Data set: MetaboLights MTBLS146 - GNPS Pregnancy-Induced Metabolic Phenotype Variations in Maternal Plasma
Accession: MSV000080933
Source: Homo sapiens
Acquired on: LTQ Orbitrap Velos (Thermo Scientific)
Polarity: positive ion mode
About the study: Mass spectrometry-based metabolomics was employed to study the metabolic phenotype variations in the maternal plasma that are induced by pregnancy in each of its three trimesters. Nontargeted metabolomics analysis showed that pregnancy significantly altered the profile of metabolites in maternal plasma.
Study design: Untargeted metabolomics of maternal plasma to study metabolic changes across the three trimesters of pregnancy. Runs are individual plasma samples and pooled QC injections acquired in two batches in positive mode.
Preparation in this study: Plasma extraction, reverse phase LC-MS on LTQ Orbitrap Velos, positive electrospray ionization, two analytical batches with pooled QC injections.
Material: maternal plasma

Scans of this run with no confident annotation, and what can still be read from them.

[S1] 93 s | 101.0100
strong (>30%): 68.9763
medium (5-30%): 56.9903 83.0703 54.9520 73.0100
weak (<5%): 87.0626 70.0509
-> Likely inorganic or metal-containing ion. This scan alone may not settle the call. (p = 0.78)

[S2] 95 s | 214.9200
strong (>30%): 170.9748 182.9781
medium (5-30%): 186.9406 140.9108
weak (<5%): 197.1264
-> Likely inorganic or metal-containing ion. This scan alone may not settle the call. (p = 0.78)

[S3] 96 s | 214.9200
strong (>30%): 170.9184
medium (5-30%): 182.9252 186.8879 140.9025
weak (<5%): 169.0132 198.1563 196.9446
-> Likely inorganic or metal-containing ion. (p = 0.80)

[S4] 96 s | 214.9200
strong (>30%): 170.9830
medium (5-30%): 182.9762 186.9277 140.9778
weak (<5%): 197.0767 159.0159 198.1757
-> Likely inorganic or metal-containing ion. (p = 0.65)

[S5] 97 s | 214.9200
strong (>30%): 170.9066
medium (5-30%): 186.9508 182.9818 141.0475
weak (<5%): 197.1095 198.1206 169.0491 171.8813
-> Likely inorganic or metal-containing ion. (p = 0.65)

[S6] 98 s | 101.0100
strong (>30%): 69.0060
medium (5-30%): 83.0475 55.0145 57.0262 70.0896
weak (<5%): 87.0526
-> Likely inorganic or metal-containing ion. This scan alone may not settle the call. (p = 0.78)

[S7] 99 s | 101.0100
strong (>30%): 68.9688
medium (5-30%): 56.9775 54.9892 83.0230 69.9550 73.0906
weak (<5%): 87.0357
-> Likely inorganic or metal-containing ion. This scan alone may not settle the call. (p = 0.78)

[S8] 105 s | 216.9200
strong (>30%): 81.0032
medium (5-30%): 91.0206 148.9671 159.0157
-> Likely inorganic or metal-containing ion. This scan alone may not settle the call. (p = 0.78)
